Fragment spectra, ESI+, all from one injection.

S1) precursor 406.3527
+++ above 50% of base peak | 300.2896 [C18H38NO2+]	406.3524 [precursor]
++ 10-50% | 70.0658 [C4H8N+]	132.1017 [C6H14NO2+]	146.1172 [C7H16NO2+]	218.8883	218.9162	344.3150
+ below 10% | 57.0706 [C4H9+]	58.0659 [C3H8N+]	86.0962	256.2631 [C16H34NO+]	300.3260 [C19H42NO+]	303.3416
Which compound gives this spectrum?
[M+H]+ of C22H47NO5; a weak lead is CCCCCCCCCCCCN(CCOCCO)CCOCCOCCO or something close to it. Elutes at 4.3 min.
Candidates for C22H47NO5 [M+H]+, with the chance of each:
- CCCCCCCCCCCCN(CCOCCO)CCOCCOCCO, p=0.66
- CCCCCCCCCCCCN(CCO)CCOCCOCCOCCO, p=0.03
- something else, p=0.31

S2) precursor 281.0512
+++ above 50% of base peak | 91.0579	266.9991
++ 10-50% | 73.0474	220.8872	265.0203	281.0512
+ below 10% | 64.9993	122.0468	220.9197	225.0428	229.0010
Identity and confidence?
Likely siloxane background ion. Elutes at 4.4 min.

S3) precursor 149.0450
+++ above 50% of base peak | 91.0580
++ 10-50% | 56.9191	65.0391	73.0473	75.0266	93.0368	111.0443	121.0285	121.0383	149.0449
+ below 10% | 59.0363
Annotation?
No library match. Formula: undetermined. By mass alone: 111.0443 C6H7O2+. Elutes at 4.3 min.

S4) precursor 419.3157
+++ above 50% of base peak | 57.0706 [C4H9+]	71.0862 [C5H11+]	85.1018 [C6H13+]	149.0235 [C8H5O3+]
++ 10-50% | 218.9488	218.9867
+ below 10% | 79.9960	116.9283	170.9453	213.8360	218.9209	219.0153	303.3186	408.1839
What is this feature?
C26H43O4+; most likely C26H42O4 as [M+H]+. No structure assigned. Class: Benzene and substituted derivatives. Elutes at 4.0 min.
Candidates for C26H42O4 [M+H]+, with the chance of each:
- Diisononyl phthalate, CC(C)CCCCCCOC(=O)c1ccccc1C(=O)OCCCCCCC(C)C, p=0.30
- Bis(3,5,5-trimethylhexyl) phthalate, CC(CCOC(=O)c1ccccc1C(=O)OCCC(C)CC(C)(C)C)CC(C)(C)C, p=0.05
- bis(2,4-dimethylheptyl) benzene-1,2-dicarboxylate, CCCC(C)CC(C)COC(=O)c1ccccc1C(=O)OCC(C)CC(C)CCC, p=0.03
- something else, p=0.62

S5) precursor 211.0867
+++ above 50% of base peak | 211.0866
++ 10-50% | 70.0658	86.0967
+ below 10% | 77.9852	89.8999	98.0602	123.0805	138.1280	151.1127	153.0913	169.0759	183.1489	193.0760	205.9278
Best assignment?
The ion is C13H11N2O+. Elutes at 4.1 min.

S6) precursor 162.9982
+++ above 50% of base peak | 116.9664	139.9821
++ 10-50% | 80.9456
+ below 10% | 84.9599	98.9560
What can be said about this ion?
Likely inorganic or metal-containing ion. Elutes at 3.5 min.

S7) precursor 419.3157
+++ above 50% of base peak | 57.0706 [C4H9+]	71.0861 [C5H11+]	149.0235 [C8H5O3+]
++ 10-50% | 85.1017 [C6H13+]	218.9666
+ below 10% | 63.9453	206.9111	218.9368	218.9974	303.3277	390.9789	399.2513
What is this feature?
C26H43O4+; most likely C26H42O4 as [M+H]+. No structure assigned. Elutes at 4.6 min.
Candidates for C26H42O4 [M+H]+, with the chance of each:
- Diisononyl phthalate, CC(C)CCCCCCOC(=O)c1ccccc1C(=O)OCCCCCCC(C)C, p=0.30
- Bis(3,5,5-trimethylhexyl) phthalate, CC(CCOC(=O)c1ccccc1C(=O)OCCC(C)CC(C)(C)C)CC(C)(C)C, p=0.05
- bis(2,4-dimethylheptyl) benzene-1,2-dicarboxylate, CCCC(C)CC(C)COC(=O)c1ccccc1C(=O)OCC(C)CC(C)CCC, p=0.03
- something else, p=0.62

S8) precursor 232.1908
+++ above 50% of base peak | 88.0762 [C4H10NO+]	106.0866 [C4H12NO2+]
++ 10-50% | 57.0705 [C4H9+]	70.0656 [C4H8N+]	171.1379 [C10H19O2+ loss of C2H7NO]	174.1276
+ below 10% | 206.8608	214.1797 [C12H24NO2+ loss of H2O]	232.1895 [precursor]
Identity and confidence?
[M+H]+ of C12H25NO3, probably N,N-bis(2-hydroxyethyl)octanamide, CCCCCCCC(=O)N(CCO)CCO. Elutes at 3.4 min.
Candidates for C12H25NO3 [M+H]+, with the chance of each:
- N,N-bis(2-hydroxyethyl)octanamide, CCCCCCCC(=O)N(CCO)CCO, p=0.77
- something else, p=0.23

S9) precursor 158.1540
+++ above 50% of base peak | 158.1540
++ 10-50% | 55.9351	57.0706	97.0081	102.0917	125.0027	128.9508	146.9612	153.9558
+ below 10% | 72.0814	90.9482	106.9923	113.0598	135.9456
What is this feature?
C9H20NO+; most likely C9H19NO as [M+H]+. No structure assigned. Elutes at 4.1 min.

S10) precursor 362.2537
+++ above 50% of base peak | 145.0496 [C6H9O4+]
++ 10-50% | 99.0444 [C5H7O2+]	362.2532 [precursor]
+ below 10% | 88.0762 [C4H10NO+]	101.0236 [C4H5O3+]	218.2113 [C12H28NO2+]
Which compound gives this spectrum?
Ion formula probably C18H36NO6+. Elutes at 3.8 min.

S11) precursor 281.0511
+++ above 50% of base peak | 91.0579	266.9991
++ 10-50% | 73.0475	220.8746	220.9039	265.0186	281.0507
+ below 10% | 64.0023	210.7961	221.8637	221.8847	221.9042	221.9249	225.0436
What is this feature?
Likely siloxane background ion. Elutes at 3.6 min.

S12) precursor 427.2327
+++ above 50% of base peak | 113.0601 [C6H9O2+]	121.1015 [C9H13+]	141.0911 [C8H13O2+]	163.1118 [C11H15O+]	209.1172 [C12H17O3+]
++ 10-50% | 69.0704 [C5H9+]	81.0704 [C6H9+]	95.0860 [C7H11+]	97.0652 [C6H9O+]	111.0443 [C6H7O2+]	123.0806 [C8H11O+]	135.0805 [C9H11O+]	153.0914 [C9H13O2+]	191.1068 [C12H15O2+]
Identity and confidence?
C22H35O8+; most likely C22H34O8 as [M+H]+. No structure assigned. Elutes at 4.2 min.
Candidates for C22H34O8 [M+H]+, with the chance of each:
- Botcinin A, CCCCC(O)C=CC(=O)OC1C(C)OC2(C)C(OC(C)=O)C(C)C(=O)OC2C1C, p=0.26
- something else, p=0.74

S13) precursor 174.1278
+++ above 50% of base peak | 174.1278 [precursor]
++ 10-50% | 132.0808 [C9H10N+ loss of C3H6]
+ below 10% | 57.0704 [C4H9+]	62.0604	63.0934	88.0220	103.9960	118.0650 [C8H8N+ loss of C4H8]	145.0884 [C10H11N+•]	158.0983	159.1041 [C11H13N+•]
Annotation?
Tentatively 2,2,4-Trimethyl-1,2-dihydroquinoline, CC1=CC(C)(C)Nc2ccccc21 (C12H15N, [M+H]+). Elutes at 4.3 min.
Candidates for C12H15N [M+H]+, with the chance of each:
- 2,2,4-Trimethyl-1,2-dihydroquinoline, CC1=CC(C)(C)Nc2ccccc21, p=0.65
- something else, p=0.35

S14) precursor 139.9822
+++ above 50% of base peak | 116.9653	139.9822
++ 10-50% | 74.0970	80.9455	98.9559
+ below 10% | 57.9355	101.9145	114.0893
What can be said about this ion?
Likely inorganic or metal-containing ion. Elutes at 3.6 min.

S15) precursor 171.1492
+++ above 50% of base peak | 72.0450 [C3H6NO+ loss of C6H13N]	89.0714 [C3H9N2O+ loss of C6H10]	171.1492 [precursor]
++ 10-50% | 55.0549 [C4H7+]	83.0860 [C6H11+ loss of C3H8N2O]	100.1126 [C6H14N+ loss of C3H5NO]	125.0962 [C8H13O+ loss of CH6N2]
+ below 10% | 69.0702	107.0858 [C8H11+ loss of CH8N2O]	111.0807 [C7H11O+ loss of C2H8N2]	148.9762
Identity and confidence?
C9H19N2O+; most likely C9H18N2O as [M+H]+. No structure assigned. Elutes at 3.6 min.
Candidates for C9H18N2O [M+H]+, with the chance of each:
- 3-Cyclohexyl-1,1-dimethylurea, CN(C)C(=O)NC1CCCCC1, p=0.27
- something else, p=0.73

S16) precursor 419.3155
+++ above 50% of base peak | 71.0861 [C5H11+]	149.0233 [C8H5O3+]
++ 10-50% | 57.0705 [C4H9+]	85.1017 [C6H13+]	218.9778
+ below 10% | 79.9191	173.8693	218.8788	218.9409	219.0125	303.3357	397.7952	415.0411
Annotation?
C26H43O4+; most likely C26H42O4 as [M+H]+. No structure assigned. Class: Benzene and substituted derivatives. Elutes at 3.6 min.
Candidates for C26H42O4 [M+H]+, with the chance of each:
- Diisononyl phthalate, CC(C)CCCCCCOC(=O)c1ccccc1C(=O)OCCCCCCC(C)C, p=0.30
- Bis(3,5,5-trimethylhexyl) phthalate, CC(CCOC(=O)c1ccccc1C(=O)OCCC(C)CC(C)(C)C)CC(C)(C)C, p=0.05
- bis(2,4-dimethylheptyl) benzene-1,2-dicarboxylate, CCCC(C)CC(C)COC(=O)c1ccccc1C(=O)OCC(C)CC(C)CCC, p=0.03
- something else, p=0.62

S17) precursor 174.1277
+++ above 50% of base peak | 174.1277 [precursor]
++ 10-50% | 132.0807 [C9H10N+ loss of C3H6]	159.1042 [C11H13N+•]
+ below 10% | 88.0220	106.0653 [C7H8N+ loss of C5H8]	118.0651 [C8H8N+ loss of C4H8]	144.0803 [C10H10N+ loss of C2H6]	145.0883 [C10H11N+•]	158.0976 [C11H12N+ loss of CH4]	159.1882	166.7964	169.0357
Which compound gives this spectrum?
[M+H]+ of C12H15N, probably 2,2,4-Trimethyl-1,2-dihydroquinoline, CC1=CC(C)(C)Nc2ccccc21. Class: Quinolines and derivatives. Elutes at 3.6 min.
Candidates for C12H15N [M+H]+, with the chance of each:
- 2,2,4-Trimethyl-1,2-dihydroquinoline, CC1=CC(C)(C)Nc2ccccc21, p=0.85
- something else, p=0.15

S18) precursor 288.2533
+++ above 50% of base peak | 116.0709 [C5H10NO2+]	288.2533 [precursor]
++ 10-50% | 102.0554 [C4H8NO2+]
+ below 10% | 57.0705 [C4H9+]	71.0860 [C5H11+]	86.0602 [C4H8NO+]	210.2214 [C14H28N+ loss of C2H6O3]	270.2426 [C16H32NO2+ loss of H2O]
What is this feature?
Likely 2-(dodecylamino)-3-hydroxybutanoic acid, CCCCCCCCCCCCNC(C(=O)O)C(C)O or a close isomer (C16H33NO3, [M+H]+). Elutes at 4.3 min.
Candidates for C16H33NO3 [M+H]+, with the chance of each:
- 2-(dodecylamino)-3-hydroxybutanoic acid, CCCCCCCCCCCCNC(C(=O)O)C(C)O, p=0.34
- 3-[2-hydroxydodecyl(methyl)amino]propanoic acid, CCCCCCCCCCC(O)CN(C)CCC(=O)O, p=0.06
- something else, p=0.60

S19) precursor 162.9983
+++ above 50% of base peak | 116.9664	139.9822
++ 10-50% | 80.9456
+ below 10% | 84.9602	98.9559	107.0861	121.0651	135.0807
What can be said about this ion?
Likely inorganic or metal-containing ion. Elutes at 4.4 min.

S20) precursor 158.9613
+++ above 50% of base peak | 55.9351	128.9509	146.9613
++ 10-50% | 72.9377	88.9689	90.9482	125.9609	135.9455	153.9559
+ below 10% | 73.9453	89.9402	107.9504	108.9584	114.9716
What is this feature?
Likely inorganic or metal-containing ion. Elutes at 3.6 min.

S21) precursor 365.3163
+++ above 50% of base peak | 365.3161 [precursor]
++ 10-50% | 182.1906 [C12H24N+]
+ below 10% | 58.0656 [C3H8N+]	128.0697	195.9838	354.8274
What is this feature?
Tentatively CC1(C)CC2(CC(C)(C)N1)OC1(CCCCCCCCCCC1)NC2=O (C22H40N2O2, [M+H]+). Elutes at 4.1 min.
Candidates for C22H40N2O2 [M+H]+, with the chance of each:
- CC1(C)CC2(CC(C)(C)N1)OC1(CCCCCCCCCCC1)NC2=O, p=0.52
- CCCCCCCCC1CC2(C1)NC(=O)C1(CC(C)(C)NC(C)(C)C1)O2, p=0.14
- CCCCCCN1C(=O)C2(CC(C)(C)NC(C)(C)C2)OC12CCCCC2, p=0.05
- something else, p=0.29

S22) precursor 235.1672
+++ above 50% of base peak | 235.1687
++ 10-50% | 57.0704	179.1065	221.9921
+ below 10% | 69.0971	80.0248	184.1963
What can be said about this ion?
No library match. Formula: undetermined. By mass alone: 80.0248 C3H2N3+, 57.0704 C4H9+. Elutes at 4.4 min.

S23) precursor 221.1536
+++ above 50% of base peak | 91.0578	147.1169 [C11H15+ loss of C3H6O2]
++ 10-50% | 73.0474	107.0857 [C8H11+]	111.0805 [C7H11O+]	113.0598 [C6H9O2+]	119.0856 [C9H11+]	121.1013 [C9H13+]	133.1012 [C10H13+ loss of C4H8O2]	149.0960 [C10H13O+ loss of C4H8O]	175.1480 [C13H19+ loss of CH2O2]	179.1432 [C12H19O+ loss of C2H2O]	203.1423 [C14H19O+ loss of H2O]	221.1537 [precursor]
Identity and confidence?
C14H21O2+; most likely C14H20O2 as [M+H]+. No structure assigned. Elutes at 3.7 min.

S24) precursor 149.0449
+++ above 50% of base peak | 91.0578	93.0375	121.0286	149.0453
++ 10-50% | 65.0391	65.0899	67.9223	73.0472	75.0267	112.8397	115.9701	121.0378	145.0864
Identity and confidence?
Ion formula probably C5H9O5+. A better scan would help confirm this. Much of the strong signal is not assigned to this ion. Elutes at 3.6 min.

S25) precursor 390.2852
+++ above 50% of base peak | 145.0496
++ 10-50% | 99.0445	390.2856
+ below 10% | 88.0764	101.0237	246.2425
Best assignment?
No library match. Formula: undetermined. By mass alone: 145.0496 C6H9O4+, 101.0237 C4H5O3+, 99.0445 C5H7O2+. Elutes at 4.4 min.

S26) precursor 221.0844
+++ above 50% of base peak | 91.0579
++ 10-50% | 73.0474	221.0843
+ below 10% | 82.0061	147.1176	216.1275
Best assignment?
Likely metal adduct ion. A better scan would help confirm this. Elutes at 4.2 min.

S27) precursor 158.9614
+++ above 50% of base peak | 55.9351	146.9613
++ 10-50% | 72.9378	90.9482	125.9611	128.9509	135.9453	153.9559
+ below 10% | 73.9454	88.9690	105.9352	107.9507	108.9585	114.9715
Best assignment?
Likely inorganic or metal-containing ion. Elutes at 4.5 min.

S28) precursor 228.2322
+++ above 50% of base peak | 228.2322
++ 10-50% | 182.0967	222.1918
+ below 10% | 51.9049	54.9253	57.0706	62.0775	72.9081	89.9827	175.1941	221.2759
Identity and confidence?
Ion formula probably C14H30NO+. A better scan would help confirm this. Elutes at 3.4 min.

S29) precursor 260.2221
+++ above 50% of base peak | 88.0762 [C4H10NO+]	106.0866 [C4H12NO2+]
++ 10-50% | 70.0658 [C4H8N+]	199.1695 [C12H23O2+ loss of C2H7NO]
+ below 10% | 57.0707 [C4H9+]	71.0861 [C5H11+]	81.0705	85.1016	212.2369	242.2114	260.2223 [precursor]
What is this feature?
[M+H]+ of C14H29NO3, probably N,N-bis(2-hydroxyethyl)decanamide, CCCCCCCCCC(=O)N(CCO)CCO. Class: Fatty Acyls. Elutes at 4.4 min.
Candidates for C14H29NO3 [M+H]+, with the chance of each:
- N,N-bis(2-hydroxyethyl)decanamide, CCCCCCCCCC(=O)N(CCO)CCO, p=0.76
- something else, p=0.24

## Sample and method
The study covers: Botrytis cinerea, Bacillus subtilis
Mass spectrometer: Q Exactive HF
Preparation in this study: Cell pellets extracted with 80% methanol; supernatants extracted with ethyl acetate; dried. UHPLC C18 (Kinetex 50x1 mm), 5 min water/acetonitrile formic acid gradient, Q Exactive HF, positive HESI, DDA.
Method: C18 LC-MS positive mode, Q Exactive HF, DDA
Data set: Botrytis-Bacillus - Interaction
